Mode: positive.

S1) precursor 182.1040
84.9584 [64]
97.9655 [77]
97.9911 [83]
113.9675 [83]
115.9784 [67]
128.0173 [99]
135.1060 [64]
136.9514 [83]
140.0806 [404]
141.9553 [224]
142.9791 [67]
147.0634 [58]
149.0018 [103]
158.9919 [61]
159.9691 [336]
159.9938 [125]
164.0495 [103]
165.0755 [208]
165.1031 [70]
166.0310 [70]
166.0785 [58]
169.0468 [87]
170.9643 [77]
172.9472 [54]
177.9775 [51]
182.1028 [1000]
Ion formula C7H12N5O+; adduct and structure open. A better scan would help confirm this. RT 0.6 min.

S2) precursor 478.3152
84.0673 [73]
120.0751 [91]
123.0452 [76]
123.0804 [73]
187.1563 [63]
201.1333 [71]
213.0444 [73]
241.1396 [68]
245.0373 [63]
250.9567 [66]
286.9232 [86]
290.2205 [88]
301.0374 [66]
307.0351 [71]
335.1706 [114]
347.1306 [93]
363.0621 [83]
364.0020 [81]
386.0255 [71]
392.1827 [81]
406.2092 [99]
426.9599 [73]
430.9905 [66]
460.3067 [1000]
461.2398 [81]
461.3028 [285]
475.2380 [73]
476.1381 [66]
Precursor loses H2O to 460.3067. By mass alone: 123.0452 C7H7O2+. RT 2.8 min.

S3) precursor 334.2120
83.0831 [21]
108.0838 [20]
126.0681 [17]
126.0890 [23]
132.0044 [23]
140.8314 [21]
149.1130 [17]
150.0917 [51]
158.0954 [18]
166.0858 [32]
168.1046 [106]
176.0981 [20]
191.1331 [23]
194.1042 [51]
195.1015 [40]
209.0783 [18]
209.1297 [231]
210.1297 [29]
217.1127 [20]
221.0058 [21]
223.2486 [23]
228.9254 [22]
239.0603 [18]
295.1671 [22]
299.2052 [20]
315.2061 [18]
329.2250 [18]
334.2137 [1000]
Unknown. RT 2.9 min.

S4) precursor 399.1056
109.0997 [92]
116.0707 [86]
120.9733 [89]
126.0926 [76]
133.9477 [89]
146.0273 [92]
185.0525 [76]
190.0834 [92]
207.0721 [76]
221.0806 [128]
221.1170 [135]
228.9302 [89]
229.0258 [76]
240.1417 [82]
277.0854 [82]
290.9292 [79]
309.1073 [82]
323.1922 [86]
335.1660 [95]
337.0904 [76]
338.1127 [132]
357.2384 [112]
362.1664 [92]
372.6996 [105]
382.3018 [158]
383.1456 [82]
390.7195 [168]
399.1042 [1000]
Tentative composition C19H20NaO8+. RT 2.9 min.

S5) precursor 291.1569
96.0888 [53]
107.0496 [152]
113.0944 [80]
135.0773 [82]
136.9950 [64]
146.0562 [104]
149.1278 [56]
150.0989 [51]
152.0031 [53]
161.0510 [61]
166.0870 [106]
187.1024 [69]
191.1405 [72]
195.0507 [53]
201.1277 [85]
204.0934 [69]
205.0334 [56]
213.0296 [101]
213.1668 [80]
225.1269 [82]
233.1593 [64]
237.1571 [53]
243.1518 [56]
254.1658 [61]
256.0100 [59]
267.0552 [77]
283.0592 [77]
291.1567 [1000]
Tentative composition C15H24NaO4+. RT 2.9 min.

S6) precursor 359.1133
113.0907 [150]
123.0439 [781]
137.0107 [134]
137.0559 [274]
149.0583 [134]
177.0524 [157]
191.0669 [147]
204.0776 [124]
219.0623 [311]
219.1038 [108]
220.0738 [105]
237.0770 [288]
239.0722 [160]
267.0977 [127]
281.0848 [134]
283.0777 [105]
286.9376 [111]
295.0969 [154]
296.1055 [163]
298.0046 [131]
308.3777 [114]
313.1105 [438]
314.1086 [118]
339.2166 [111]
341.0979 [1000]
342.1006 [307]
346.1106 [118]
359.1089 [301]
Ion formula C19H19O7+; adduct and structure open. RT 2.9 min.

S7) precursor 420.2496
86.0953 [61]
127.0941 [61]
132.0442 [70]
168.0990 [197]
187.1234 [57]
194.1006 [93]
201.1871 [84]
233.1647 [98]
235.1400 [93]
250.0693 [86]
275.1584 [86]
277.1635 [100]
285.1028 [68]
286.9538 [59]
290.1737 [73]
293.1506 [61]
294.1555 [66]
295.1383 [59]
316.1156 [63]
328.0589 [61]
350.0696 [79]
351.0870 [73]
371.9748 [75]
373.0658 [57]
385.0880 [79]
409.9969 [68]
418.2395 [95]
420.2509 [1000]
By mass alone: 86.0953 C5H12N+. Often a marker: 86.0953 (leucine or isoleucine immonium); isomers are possible. RT 3.0 min.

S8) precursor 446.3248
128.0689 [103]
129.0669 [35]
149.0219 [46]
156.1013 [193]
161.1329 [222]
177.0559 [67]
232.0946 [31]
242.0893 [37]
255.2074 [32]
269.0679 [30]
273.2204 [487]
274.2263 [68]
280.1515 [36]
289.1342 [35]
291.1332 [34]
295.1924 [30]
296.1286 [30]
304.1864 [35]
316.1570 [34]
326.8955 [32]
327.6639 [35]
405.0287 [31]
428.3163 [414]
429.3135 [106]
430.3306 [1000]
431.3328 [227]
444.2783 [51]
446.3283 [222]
Ion formula C27H44NO4+; adduct and structure open. RT 3.8 min.

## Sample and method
Sample origin: Homo sapiens
Instrument: impact
Study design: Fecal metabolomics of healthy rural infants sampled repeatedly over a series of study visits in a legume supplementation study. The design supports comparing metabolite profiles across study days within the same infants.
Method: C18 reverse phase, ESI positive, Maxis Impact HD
Clinical group: healthy
Material: feces
Extract: ethanol-water (9:1)
Time: day 24
Study: Malawi Legume Study
